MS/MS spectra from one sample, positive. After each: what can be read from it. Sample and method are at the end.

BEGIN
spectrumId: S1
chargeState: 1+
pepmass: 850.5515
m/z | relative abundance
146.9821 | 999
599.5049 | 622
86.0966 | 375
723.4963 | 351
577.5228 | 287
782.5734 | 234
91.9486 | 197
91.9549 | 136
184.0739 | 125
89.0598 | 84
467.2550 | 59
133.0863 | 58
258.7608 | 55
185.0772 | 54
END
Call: By mass alone: 89.0598 C4H9O2+, 86.0966 C5H12N+. No confident formula. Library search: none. tR 633 s. Energy setting: 27.5.

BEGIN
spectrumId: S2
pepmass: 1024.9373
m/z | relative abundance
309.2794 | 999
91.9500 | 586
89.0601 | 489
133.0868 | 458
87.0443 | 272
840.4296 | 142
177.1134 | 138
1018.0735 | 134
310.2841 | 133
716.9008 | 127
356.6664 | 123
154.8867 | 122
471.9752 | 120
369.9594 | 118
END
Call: By mass alone: 89.0601 C4H9O2+, 87.0443 C4H7O2+. Commonly read as 89.0601 (polyethylene glycol unit), though other structures fit. No confident formula. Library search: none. tR 650 s. Energy setting: 27.5.

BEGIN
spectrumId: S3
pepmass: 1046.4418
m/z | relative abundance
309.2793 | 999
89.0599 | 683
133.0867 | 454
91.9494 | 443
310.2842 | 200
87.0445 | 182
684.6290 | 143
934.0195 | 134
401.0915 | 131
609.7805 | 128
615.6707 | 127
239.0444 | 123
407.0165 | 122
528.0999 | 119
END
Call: By mass alone: 89.0599 C4H9O2+, 87.0445 C4H7O2+. Commonly read as 89.0599 (polyethylene glycol unit), though other structures fit. No confident formula. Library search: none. tR 650 s. Energy setting: 27.5.

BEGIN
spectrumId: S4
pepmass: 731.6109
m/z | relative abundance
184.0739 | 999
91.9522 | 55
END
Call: Ion formula probably C41H84N2O6P+. This scan alone may not settle the call. tR 653 s. Energy setting: 27.5.
Fragment ions: 184.0739 = C5H15NO4P+

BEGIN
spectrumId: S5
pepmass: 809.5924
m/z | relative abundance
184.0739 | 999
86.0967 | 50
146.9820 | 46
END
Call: Ion formula probably C44H84NNaO8P+. What was isolated is the M+1 isotope of that ion. The spectrum may be mixed. tR 660 s. Energy setting: 27.5.

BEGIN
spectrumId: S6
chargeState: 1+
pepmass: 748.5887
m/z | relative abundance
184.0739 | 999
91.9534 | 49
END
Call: Ion formula probably C41H83NO8P+. tR 660 s. Energy setting: 27.5.
Fragment ions: 184.0739 = C5H15NO4P+

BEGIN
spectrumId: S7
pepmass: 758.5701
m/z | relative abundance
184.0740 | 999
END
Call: Likely the lipid PC 34:2 (C42H80NO8P, [M+H]+). tR 662 s. Energy setting: 27.5.
Fragment ions: 184.0740 = C5H15NO4P+

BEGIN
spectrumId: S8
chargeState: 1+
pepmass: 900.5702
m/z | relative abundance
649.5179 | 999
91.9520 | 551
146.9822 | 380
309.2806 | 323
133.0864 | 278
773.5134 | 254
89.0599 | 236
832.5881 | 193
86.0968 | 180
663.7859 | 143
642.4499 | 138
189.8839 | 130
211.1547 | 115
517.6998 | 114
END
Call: By mass alone: 89.0599 C4H9O2+, 86.0968 C5H12N+. Commonly read as 89.0599 (polyethylene glycol unit), 86.0968 (leucine or isoleucine immonium), though other structures fit. No confident formula. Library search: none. tR 663 s. Energy setting: 27.5.

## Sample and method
Sample origin: Mus musculus
Instrument: Thermo Q Exactive Orbitrap
Medium: control diet
Treatment: vehicle
Material: blood plasma
Sample: chromatography: Reversed phase; Thermo Acclaim C30 (150 x 2.1mm,3um); diet: ctrl; sample source: Plasma
Data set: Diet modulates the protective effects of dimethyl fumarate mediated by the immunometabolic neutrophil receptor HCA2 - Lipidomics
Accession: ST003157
